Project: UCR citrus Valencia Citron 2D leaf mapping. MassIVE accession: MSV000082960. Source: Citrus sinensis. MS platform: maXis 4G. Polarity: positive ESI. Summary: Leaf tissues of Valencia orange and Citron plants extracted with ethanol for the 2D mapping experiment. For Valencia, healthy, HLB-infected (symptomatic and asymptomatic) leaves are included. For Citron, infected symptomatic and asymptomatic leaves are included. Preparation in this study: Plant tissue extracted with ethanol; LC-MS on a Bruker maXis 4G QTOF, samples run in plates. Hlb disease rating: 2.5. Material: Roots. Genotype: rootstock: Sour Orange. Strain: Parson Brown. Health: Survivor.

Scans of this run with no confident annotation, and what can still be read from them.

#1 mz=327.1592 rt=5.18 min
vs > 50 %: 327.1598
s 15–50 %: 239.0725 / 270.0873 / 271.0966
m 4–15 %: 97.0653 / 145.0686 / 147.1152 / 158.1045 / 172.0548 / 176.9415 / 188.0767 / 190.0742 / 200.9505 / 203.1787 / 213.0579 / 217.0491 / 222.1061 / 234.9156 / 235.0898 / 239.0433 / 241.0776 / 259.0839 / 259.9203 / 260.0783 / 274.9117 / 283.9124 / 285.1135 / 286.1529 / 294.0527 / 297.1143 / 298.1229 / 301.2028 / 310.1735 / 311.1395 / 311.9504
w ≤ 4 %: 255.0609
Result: Best ion formula, uncertain: C20H23O4+.

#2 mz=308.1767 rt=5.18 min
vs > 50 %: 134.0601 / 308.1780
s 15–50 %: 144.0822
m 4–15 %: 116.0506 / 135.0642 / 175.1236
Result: Likely Evodiamide, CNc1ccccc1C(=O)N(C)CCc1c[nH]c2ccccc12 (C19H21N3O, [M+H]+).
Ranked candidates for C19H21N3O [M+H]+: Evodiamide, CNc1ccccc1C(=O)N(C)CCc1c[nH]c2ccccc12 (0.72); other (0.28)
Fragment ions: 308.1780 C19H22N3O+ precursor; 175.1236 C11H15N2+; 144.0822 C10H10N+; 134.0601 C8H8NO+; 116.0506 C8H6N+

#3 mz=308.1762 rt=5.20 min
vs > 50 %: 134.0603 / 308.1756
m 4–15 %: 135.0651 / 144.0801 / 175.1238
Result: Likely Evodiamide, CNc1ccccc1C(=O)N(C)CCc1c[nH]c2ccccc12 (C19H21N3O, [M+H]+).
Ranked candidates for C19H21N3O [M+H]+: Evodiamide, CNc1ccccc1C(=O)N(C)CCc1c[nH]c2ccccc12 (0.74); other (0.26)
Fragment ions: 308.1756 C19H22N3O+ precursor; 175.1238 C11H15N2+; 144.0801 C10H10N+; 134.0603 C8H8NO+

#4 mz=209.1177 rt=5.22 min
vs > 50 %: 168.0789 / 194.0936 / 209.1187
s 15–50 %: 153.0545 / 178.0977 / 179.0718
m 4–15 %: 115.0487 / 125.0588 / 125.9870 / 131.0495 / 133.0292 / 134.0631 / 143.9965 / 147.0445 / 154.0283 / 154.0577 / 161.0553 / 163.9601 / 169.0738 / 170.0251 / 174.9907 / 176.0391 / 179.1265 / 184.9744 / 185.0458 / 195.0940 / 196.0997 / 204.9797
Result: Ion formula C12H17O3+; adduct and structure open. This scan alone may not settle the call.
Ranked candidates for C12H16O3 [M+H]+: Elemicin, C=CCc1cc(OC)c(OC)c(OC)c1 (0.20); gamma-Asarone, C=CCc1cc(OC)c(OC)cc1OC (0.13); alpha-Asarone, CC=Cc1cc(OC)c(OC)cc1OC (0.07); 1,3,5-trimethoxy-2-prop-2-enylbenzene, C=CCc1c(OC)cc(OC)cc1OC (0.05); 2,4-dimethoxy-3-methyl-6-prop-2-enylphenol, C=CCc1cc(OC)c(C)c(OC)c1O (0.03); other (0.52)
Fragment ions: 209.1187 C12H17O3+ precursor; 179.0718 C10H11O3+; 153.0545 C8H9O3+; 147.0445 C9H7O2+; 131.0495 C9H7O+; 125.0588 C7H9O2+

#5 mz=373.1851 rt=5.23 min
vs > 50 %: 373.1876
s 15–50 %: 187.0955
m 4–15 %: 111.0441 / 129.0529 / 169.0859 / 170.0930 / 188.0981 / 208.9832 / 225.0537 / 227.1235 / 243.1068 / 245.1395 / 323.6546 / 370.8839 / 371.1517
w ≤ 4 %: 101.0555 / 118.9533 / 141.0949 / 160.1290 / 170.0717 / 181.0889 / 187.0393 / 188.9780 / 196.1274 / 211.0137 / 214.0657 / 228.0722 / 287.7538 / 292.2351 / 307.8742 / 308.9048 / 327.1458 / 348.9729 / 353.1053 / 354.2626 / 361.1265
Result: Ion formula C18H29O8+; adduct and structure open. This scan alone may not settle the call.
Fragment ions: 373.1876 C18H29O8+ precursor; 327.1458 C16H23O7+; 245.1395 C12H21O5+; 243.1068 C8H19O8+; 187.0955 C9H15O4+; 187.0393 C11H7O3+; 169.0859 C9H13O3+; 111.0441 C6H7O2+

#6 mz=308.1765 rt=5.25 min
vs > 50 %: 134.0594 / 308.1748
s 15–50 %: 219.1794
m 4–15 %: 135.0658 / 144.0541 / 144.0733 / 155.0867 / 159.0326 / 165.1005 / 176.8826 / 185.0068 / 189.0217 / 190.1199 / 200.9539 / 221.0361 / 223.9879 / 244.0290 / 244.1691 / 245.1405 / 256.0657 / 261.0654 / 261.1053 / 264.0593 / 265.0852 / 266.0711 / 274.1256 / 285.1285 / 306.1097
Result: C19H22N3O+; most likely C19H21N3O as [M+H]+. No structure assigned. This scan alone may not settle the call.
Ranked candidates for C19H21N3O [M+H]+: Evodiamide, CNc1ccccc1C(=O)N(C)CCc1c[nH]c2ccccc12 (0.10); other (0.90)
Fragment ions: 308.1748 C19H22N3O+ precursor; 155.0867 C12H11+; 134.0594 C8H8NO+

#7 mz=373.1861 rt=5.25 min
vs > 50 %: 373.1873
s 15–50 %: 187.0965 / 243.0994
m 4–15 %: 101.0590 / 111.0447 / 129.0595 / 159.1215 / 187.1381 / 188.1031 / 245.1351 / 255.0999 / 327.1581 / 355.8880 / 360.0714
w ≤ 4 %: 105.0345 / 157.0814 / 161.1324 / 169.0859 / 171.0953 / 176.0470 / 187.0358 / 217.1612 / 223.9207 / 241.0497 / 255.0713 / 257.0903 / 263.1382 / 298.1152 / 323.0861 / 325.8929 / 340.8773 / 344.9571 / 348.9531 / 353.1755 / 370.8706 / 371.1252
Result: Ion formula C18H29O8+; adduct and structure open. This scan alone may not settle the call.

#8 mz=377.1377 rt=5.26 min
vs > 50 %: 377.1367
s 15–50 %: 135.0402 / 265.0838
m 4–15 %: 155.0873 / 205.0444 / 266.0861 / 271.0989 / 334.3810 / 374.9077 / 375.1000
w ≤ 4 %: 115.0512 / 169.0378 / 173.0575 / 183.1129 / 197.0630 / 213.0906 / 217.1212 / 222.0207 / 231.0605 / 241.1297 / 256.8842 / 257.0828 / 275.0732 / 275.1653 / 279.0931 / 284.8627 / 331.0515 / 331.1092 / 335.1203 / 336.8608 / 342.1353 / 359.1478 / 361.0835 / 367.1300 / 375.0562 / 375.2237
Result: Best ion formula, uncertain: C21H22NaO5+. This scan alone may not settle the call.

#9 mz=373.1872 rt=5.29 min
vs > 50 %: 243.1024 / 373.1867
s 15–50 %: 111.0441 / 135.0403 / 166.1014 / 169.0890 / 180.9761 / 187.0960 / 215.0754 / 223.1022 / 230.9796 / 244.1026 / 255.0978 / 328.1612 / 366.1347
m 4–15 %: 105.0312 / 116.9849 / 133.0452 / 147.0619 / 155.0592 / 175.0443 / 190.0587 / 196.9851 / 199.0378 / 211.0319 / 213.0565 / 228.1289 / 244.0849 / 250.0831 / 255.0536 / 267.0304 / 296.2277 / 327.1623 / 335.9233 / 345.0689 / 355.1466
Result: Ion formula C18H29O8+; adduct and structure open. This scan alone may not settle the call. Much of the strong signal is not assigned to this ion.

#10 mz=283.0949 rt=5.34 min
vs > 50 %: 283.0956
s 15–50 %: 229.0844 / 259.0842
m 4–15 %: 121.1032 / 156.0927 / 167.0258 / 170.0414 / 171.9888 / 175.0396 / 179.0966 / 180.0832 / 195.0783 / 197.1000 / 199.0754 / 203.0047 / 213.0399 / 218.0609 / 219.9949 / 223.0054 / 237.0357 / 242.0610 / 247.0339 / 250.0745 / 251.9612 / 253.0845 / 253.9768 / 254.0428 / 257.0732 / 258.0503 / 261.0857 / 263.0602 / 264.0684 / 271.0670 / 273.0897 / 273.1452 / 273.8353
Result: Best ion formula, uncertain: C15H16NaO4+. This ion alone may not settle the call.

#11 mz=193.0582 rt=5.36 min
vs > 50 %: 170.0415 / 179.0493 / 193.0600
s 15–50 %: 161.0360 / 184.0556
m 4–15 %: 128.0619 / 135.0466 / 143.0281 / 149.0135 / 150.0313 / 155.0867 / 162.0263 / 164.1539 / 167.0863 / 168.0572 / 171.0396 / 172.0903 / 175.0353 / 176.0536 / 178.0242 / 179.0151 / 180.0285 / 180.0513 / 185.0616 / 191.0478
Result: Likely calcium adduct ion: CaC6H17O2S+.

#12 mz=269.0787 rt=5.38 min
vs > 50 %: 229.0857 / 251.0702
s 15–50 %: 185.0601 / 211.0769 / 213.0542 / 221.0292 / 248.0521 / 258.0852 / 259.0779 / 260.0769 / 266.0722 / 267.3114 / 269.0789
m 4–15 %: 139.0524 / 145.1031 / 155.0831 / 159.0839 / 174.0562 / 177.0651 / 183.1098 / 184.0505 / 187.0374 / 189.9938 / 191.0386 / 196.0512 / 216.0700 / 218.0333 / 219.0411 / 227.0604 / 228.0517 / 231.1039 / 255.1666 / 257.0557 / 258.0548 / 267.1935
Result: Best ion formula, uncertain: C14H14NaO4+. This scan alone may not settle the call.
Fragment ions: 269.0789 C14H14NaO4+ precursor; 251.0702 C14H12NaO3+; 211.0769 C14H11O2+; 187.0374 C9H8NaO3+; 185.0601 C12H9O2+; 145.1031 C11H13+

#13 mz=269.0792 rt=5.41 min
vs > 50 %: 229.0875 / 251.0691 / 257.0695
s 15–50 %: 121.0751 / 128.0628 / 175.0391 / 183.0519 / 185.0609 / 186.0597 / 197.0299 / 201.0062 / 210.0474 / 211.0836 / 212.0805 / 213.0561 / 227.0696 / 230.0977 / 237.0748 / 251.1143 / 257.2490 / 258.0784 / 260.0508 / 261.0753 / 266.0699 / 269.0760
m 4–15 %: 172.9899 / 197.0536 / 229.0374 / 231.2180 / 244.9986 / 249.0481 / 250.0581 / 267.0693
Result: Ion formula C14H14NaO4+; adduct and structure open. This scan alone may not settle the call. Much of the strong signal is not assigned to this ion.

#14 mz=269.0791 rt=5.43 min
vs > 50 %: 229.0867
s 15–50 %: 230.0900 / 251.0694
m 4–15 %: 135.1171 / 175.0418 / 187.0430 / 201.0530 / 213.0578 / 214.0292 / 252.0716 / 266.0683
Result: Best ion formula, uncertain: C14H14NaO4+. This scan alone may not settle the call.
Fragment ions: 251.0694 C14H12NaO3+; 229.0867 C14H13O3+; 201.0530 C10H10NaO3+

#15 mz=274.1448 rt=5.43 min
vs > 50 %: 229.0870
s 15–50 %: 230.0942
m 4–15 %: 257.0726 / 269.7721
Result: Ion formula C16H20NO3+; adduct and structure open. This scan alone may not settle the call.
Fragment ions: 229.0870 C14H13O3+
